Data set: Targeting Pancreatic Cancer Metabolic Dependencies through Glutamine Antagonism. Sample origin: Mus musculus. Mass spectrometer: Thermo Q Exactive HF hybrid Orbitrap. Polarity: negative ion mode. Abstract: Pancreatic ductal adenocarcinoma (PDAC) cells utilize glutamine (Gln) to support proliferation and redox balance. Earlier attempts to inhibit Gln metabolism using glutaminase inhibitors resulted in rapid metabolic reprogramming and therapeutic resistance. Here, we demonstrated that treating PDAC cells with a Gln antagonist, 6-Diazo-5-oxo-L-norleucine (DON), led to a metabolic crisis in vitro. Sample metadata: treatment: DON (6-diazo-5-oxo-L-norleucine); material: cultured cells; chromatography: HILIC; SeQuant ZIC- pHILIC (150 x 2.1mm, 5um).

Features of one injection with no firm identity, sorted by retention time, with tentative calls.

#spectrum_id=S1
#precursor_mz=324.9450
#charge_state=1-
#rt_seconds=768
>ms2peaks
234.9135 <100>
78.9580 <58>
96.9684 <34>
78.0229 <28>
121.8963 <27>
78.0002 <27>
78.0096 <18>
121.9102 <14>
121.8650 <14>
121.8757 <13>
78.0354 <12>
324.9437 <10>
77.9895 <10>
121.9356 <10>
Reads as inorganic or metal-containing ion.

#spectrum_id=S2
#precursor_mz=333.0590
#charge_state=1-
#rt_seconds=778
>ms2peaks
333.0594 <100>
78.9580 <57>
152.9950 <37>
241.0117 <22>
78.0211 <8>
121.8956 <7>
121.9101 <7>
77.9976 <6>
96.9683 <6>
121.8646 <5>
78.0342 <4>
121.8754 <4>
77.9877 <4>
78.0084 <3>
The ion is C9H18O11P-. A better scan would help confirm this.

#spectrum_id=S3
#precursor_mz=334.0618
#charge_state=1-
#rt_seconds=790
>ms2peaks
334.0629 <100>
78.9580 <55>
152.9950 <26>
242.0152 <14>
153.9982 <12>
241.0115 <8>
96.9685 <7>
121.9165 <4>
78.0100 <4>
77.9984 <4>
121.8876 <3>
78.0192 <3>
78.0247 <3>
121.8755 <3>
Probably not a sample metabolite as such: magnesium adduct ion, MgC17H14N2O2S-.
